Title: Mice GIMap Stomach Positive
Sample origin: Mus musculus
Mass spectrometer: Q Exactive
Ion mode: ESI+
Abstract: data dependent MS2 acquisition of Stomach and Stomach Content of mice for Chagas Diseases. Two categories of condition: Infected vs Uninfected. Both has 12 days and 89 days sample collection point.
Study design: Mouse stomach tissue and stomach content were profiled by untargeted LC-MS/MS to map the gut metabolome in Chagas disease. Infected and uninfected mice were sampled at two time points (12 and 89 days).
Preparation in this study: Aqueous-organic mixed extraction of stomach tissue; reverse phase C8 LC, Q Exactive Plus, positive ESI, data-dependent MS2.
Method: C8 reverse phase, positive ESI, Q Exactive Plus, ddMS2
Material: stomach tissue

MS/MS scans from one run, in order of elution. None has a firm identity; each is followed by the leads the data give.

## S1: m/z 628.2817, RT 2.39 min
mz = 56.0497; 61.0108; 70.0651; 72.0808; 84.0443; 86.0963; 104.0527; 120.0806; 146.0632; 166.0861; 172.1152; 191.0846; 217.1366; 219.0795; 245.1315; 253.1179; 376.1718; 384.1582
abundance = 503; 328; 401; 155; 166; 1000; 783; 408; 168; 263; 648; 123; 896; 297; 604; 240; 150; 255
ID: Best ion formula, uncertain: C28H46N5O7S2+. Estimated probability 0.54.
Chance of each structure for C28H45N5O7S2 [M+H]+: CCC(C)C(NC(=O)C(N)CCSC)C(=O)NC(CCSC)C(=O)NC(Cc1ccccc1)C(=O)NC(CO)C(=O)O (in silico) (11%) | other (89%)
Peaks: m/z 56.0497 C3H6N+ | m/z 61.0108 C2H5S+ | m/z 70.0651 C4H8N+ | m/z 72.0808 C4H10N+ | m/z 84.0443 C4H6NO+ | m/z 86.0963 C5H12N+ | m/z 104.0527 C4H10NS+ | m/z 120.0806 C8H10N+ | m/z 146.0632 C6H12NOS+ | m/z 166.0861 C9H12NO2+ | m/z 172.1152 C9H18NS+ | m/z 217.1366 C10H21N2OS+ | m/z 253.1179 C12H17N2O4+ | m/z 376.1718 C16H30N3O3S2+ | m/z 384.1582 C17H26N3O5S+

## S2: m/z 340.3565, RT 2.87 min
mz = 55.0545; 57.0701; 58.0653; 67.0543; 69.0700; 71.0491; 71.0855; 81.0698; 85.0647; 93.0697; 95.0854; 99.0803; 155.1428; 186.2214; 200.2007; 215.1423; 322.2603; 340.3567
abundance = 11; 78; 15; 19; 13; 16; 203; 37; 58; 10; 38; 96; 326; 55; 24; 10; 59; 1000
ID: Best ion formula, uncertain: C22H46NO+. Estimated probability 0.82.
Chance of each structure for C22H46NO [M]+: CCCCCCCCCC[N+](C)(C)CCCCC(=O)CCCCC (in silico) (15%) | other (85%)
Peaks: m/z 57.0701 C4H9+ | m/z 58.0653 C3H8N+ | m/z 67.0543 C5H7+ | m/z 71.0491 C4H7O+ | m/z 71.0855 C5H11+ | m/z 81.0698 C6H9+ | m/z 85.0647 C5H9O+ | m/z 95.0854 C7H11+ | m/z 99.0803 C6H11O+ | m/z 155.1428 C10H19O+ | m/z 186.2214 C12H28N+ | m/z 200.2007 C12H26NO+ | m/z 340.3567 precursor

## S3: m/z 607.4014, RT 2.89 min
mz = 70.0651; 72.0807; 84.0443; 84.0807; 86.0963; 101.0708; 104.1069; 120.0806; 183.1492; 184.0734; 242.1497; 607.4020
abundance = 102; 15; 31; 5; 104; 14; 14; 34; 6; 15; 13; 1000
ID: Candidate ion formulas, none certain: C27H55N6O9+ 0.10. Small ions: 120.0806 C8H10N+, 104.1069 C5H14NO+, 101.0708 C4H9N2O+, 86.0963 C5H12N+, 84.0443 C4H6NO+, 72.0807 C4H10N+, 70.0651 C4H8N+. Commonly read as 120.0806 (phenylalanine immonium), 84.0443 (glutamate or glutamine fragment), 70.0651 (proline immonium), though other structures fit.

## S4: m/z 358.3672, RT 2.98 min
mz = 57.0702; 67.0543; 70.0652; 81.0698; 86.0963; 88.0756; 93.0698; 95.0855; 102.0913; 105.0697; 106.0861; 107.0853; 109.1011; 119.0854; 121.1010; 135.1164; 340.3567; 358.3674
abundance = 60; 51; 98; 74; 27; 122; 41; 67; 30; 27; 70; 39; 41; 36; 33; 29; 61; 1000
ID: Best ion formula, uncertain: C22H48NO2+. The call may need more than this one scan. Estimated probability 0.60.
Peaks: m/z 57.0702 C4H9+ | m/z 67.0543 C5H7+ | m/z 81.0698 C6H9+ | m/z 93.0698 C7H9+ | m/z 95.0855 C7H11+ | m/z 107.0853 C8H11+ | m/z 109.1011 C8H13+ | m/z 121.1010 C9H13+ | m/z 135.1164 C10H15+ | m/z 340.3567 C22H46NO+ (H2O lost) | m/z 358.3674 precursor

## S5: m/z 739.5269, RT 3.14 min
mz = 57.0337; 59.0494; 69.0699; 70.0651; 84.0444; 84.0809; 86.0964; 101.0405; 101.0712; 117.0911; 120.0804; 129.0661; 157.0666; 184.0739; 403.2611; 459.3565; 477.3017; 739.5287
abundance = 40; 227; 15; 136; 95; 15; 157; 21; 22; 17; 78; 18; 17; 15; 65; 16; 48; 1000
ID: Small ions: 129.0661 C5H9N2O2+, 120.0804 C8H10N+, 117.0911 C6H13O2+, 101.0712 C4H9N2O+, 86.0964 C5H12N+, 84.0809 C5H10N+, 84.0444 C4H6NO+, 70.0651 C4H8N+, 69.0699 C5H9+, 59.0494 C3H7O+, 57.0337 C3H5O+. Commonly read as 120.0804 (phenylalanine immonium), 84.0444 (glutamate or glutamine fragment), 70.0651 (proline immonium), though other structures fit.

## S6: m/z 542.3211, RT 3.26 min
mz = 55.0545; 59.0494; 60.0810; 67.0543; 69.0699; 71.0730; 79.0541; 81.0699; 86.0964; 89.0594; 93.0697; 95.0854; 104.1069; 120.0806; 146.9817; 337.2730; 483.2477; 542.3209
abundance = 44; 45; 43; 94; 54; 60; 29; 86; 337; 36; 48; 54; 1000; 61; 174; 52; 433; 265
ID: Likely formula C26H50NO7P ([M+Na]+, ion C26H50NNaO7P+). Likely class: Glycerophospholipids. Estimated probability 0.95.
Peaks: m/z 55.0545 C4H7+ | m/z 59.0494 C3H7O+ | m/z 60.0810 C3H10N+ | m/z 67.0543 C5H7+ | m/z 69.0699 C5H9+ | m/z 81.0699 C6H9+ | m/z 86.0964 C5H12N+ | m/z 93.0697 C7H9+ | m/z 95.0854 C7H11+ | m/z 104.1069 C5H14NO+ | m/z 120.0806 C8H10N+ | m/z 146.9817 C2H5NaO4P+ | m/z 337.2730 C21H37O3+ | m/z 483.2477 C23H41NaO7P+ (C3H9N lost) | m/z 542.3209 precursor

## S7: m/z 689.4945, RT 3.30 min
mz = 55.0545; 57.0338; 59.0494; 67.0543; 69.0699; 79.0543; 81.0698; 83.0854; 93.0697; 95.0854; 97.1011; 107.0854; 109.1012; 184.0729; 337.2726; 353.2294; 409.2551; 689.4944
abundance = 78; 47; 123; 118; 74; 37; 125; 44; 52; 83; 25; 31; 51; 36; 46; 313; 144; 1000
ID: Small ions: 109.1012 C8H13+, 107.0854 C8H11+, 97.1011 C7H13+, 95.0854 C7H11+, 93.0697 C7H9+, 83.0854 C6H11+, 81.0698 C6H9+, 79.0543 C6H7+, 69.0699 C5H9+, 67.0543 C5H7+, 59.0494 C3H7O+, 57.0338 C3H5O+, 55.0545 C4H7+.

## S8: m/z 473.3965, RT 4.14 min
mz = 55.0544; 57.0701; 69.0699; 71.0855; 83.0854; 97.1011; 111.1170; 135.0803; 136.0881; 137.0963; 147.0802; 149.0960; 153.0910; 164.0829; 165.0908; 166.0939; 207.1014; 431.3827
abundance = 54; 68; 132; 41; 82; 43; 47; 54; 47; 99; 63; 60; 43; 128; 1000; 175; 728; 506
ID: Tentatively alpha-TOCHOPHERYL ACETATE, CC(=O)Oc1c(C)c(C)c2c(c1C)CCC(C)(CCCC(C)CCCC(C)CCCC(C)C)O2 or a related isomer (C31H52O3, [M+H]+). Likely class: Prenol lipids. Estimated probability 0.67.
Chance of each structure for C31H52O3 [M+H]+: alpha-TOCHOPHERYL ACETATE, CC(=O)Oc1c(C)c(C)c2c(c1C)CCC(C)(CCCC(C)CCCC(C)CCCC(C)C)O2 (67%) | other (33%)
Peaks: m/z 55.0544 C4H7+ | m/z 57.0701 C4H9+ | m/z 69.0699 C5H9+ | m/z 71.0855 C5H11+ | m/z 83.0854 C6H11+ | m/z 97.1011 C7H13+ | m/z 111.1170 C8H15+ | m/z 135.0803 C9H11O+ | m/z 137.0963 C9H13O+ | m/z 147.0802 C10H11O+ | m/z 149.0960 C10H13O+ | m/z 153.0910 C9H13O2+ | m/z 164.0829 C10H12O2+• | m/z 165.0908 C10H13O2+ | m/z 207.1014 C12H15O3+

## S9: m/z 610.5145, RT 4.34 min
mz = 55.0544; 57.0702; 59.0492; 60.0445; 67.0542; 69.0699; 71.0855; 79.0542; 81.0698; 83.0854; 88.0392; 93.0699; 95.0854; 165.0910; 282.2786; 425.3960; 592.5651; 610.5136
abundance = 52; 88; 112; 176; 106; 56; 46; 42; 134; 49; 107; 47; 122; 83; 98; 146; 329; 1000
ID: Likely formula C38H69NO3 ([M+Na]+, ion C38H69NNaO3+). This ion alone may not settle the call. Estimated probability 0.80.
Peaks: m/z 55.0544 C4H7+ | m/z 57.0702 C4H9+ | m/z 59.0492 C3H7O+ | m/z 60.0445 C2H6NO+ | m/z 67.0542 C5H7+ | m/z 69.0699 C5H9+ | m/z 71.0855 C5H11+ | m/z 79.0542 C6H7+ | m/z 81.0698 C6H9+ | m/z 83.0854 C6H11+ | m/z 88.0392 C3H6NO2+ | m/z 93.0699 C7H9+ | m/z 95.0854 C7H11+ | m/z 165.0910 C10H13O2+ | m/z 282.2786 C18H36NO+ | m/z 610.5136 precursor

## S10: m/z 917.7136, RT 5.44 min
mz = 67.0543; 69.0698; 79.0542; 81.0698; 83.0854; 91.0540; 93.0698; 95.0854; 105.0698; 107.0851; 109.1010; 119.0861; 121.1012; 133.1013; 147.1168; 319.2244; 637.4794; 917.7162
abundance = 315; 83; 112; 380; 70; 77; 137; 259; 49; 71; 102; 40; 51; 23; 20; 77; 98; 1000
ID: Small ions: 147.1168 C11H15+, 133.1013 C10H13+, 121.1012 C9H13+, 109.1010 C8H13+, 107.0851 C8H11+, 105.0698 C8H9+, 95.0854 C7H11+, 93.0698 C7H9+, 91.0540 C7H7+, 83.0854 C6H11+, 81.0698 C6H9+, 79.0542 C6H7+, 69.0698 C5H9+, 67.0543 C5H7+. Commonly read as 91.0540 (benzyl or tropylium), though other structures fit.

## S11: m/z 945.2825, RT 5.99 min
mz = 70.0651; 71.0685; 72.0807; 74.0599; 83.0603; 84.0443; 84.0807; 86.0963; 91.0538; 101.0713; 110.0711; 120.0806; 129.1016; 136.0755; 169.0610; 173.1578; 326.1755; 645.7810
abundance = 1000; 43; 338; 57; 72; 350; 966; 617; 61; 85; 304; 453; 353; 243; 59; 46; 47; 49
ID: Small ions: 169.0610 C7H9N2O3+, 136.0755 C8H10NO+, 129.1016 C6H13N2O+, 120.0806 C8H10N+, 110.0711 C5H8N3+, 101.0713 C4H9N2O+, 91.0538 C7H7+, 86.0963 C5H12N+, 84.0807 C5H10N+, 84.0443 C4H6NO+, 83.0603 C4H7N2+, 74.0599 C3H8NO+, 72.0807 C4H10N+, 70.0651 C4H8N+. Commonly read as 136.0755 (tyrosine immonium), 120.0806 (phenylalanine immonium), 110.0711 (histidine immonium), though other structures fit.

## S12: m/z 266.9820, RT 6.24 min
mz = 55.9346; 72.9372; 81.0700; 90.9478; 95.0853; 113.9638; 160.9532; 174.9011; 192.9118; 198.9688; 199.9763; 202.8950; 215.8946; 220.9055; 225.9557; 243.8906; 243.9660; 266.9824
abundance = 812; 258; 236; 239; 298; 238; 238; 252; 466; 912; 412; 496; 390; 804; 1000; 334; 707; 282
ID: Likely inorganic or metal-containing ion. Estimated probability 0.80.
